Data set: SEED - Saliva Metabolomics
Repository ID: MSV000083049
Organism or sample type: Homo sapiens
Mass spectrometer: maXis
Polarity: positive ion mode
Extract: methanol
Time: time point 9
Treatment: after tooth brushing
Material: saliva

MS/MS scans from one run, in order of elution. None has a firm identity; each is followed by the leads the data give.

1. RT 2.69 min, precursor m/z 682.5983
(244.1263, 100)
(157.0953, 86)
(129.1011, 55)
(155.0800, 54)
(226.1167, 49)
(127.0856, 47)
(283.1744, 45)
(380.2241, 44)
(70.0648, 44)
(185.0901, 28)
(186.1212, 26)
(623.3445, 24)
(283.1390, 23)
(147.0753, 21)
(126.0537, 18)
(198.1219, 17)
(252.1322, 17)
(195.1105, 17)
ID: Low-mass fragments fit 70.0648 C4H8N+. Often a marker: 70.0648 (proline immonium); isomers are possible.

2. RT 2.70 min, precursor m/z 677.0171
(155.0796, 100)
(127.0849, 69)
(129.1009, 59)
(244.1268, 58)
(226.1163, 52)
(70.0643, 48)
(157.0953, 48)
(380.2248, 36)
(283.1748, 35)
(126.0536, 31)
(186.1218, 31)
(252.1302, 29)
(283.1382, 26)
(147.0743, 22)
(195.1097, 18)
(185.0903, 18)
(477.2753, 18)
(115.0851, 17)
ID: Low-mass fragments fit 147.0743 C5H11N2O3+, 115.0851 C5H11N2O+, 70.0643 C4H8N+. Often a marker: 70.0643 (proline immonium); isomers are possible.

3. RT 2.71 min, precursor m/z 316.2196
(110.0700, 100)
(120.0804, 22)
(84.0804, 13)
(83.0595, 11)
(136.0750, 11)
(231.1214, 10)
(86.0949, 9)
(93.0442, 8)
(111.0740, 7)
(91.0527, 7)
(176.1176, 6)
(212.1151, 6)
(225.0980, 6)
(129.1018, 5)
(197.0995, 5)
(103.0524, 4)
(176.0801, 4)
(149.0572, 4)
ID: C15H30N3O4+; most likely C15H29N3O4 as [M+H]+. No structure assigned. A better scan would help confirm this. Estimated probability 0.80.
Assigned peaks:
83.0595 = C4H7N2+
84.0804 = C5H10N+
86.0949 = C5H12N+
91.0527 = C7H7+
93.0442 = C5H5N2+
103.0524 = C8H7+
110.0700 = C5H8N3+
120.0804 = C8H10N+
129.1018 = C6H13N2O+
136.0750 = C8H10NO+

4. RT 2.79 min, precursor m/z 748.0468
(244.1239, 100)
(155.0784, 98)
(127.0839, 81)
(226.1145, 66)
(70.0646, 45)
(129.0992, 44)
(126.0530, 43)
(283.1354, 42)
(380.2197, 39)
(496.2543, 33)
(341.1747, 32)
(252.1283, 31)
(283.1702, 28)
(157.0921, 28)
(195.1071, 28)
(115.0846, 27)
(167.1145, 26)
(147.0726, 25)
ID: Low-mass fragments fit 115.0846 C5H11N2O+, 70.0646 C4H8N+. Often a marker: 70.0646 (proline immonium); isomers are possible.

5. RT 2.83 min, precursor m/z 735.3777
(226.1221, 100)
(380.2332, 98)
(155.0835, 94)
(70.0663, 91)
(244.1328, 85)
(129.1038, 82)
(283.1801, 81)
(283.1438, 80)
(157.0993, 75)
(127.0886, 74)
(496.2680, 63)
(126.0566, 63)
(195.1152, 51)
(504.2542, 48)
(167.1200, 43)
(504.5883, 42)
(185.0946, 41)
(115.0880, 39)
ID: Low-mass fragments fit 129.1038 C6H13N2O+, 115.0880 C5H11N2O+, 70.0663 C4H8N+. Often a marker: 70.0663 (proline immonium); isomers are possible.

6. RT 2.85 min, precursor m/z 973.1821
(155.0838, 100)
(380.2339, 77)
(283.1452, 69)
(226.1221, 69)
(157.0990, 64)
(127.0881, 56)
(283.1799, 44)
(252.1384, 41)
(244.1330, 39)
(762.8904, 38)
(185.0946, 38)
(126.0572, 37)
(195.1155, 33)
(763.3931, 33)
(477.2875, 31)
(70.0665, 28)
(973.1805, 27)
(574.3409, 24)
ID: Low-mass fragments fit 127.0881 C6H11N2O+, 70.0665 C4H8N+. Often a marker: 70.0665 (proline immonium); isomers are possible.

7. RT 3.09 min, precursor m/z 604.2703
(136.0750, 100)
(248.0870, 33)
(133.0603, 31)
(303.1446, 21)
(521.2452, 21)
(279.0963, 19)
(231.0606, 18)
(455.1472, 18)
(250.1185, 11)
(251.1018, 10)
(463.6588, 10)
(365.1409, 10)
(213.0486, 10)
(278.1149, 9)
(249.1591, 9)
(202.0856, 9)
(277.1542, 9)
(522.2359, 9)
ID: Formula candidates: C29H43NNaO11+ 0.10.

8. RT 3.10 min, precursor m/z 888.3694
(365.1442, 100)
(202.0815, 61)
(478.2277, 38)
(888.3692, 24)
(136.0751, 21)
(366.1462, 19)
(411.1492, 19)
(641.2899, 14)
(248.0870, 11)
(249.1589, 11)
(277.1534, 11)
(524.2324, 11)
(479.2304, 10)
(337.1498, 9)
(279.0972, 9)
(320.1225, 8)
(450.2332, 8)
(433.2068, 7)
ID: C39H54N9O15+; most likely C39H53N9O15 as [M+H]+. No structure assigned. Estimated probability 0.83.
Assigned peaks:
136.0751 = C8H10NO+
888.3692 = C39H54N9O15+ (precursor)
Possible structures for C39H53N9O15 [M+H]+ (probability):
CC(C)CC(NC(=O)C(Cc1ccc(O)cc1)NC(=O)C(CC(N)=O)NC(=O)C(N)CO)C(=O)NC(Cc1ccc(O)cc1)C(=O)NC(CC(=O)O)C(=O)NC(CC(N)=O)C(=O)O (in silico): 0.15
other: 0.85
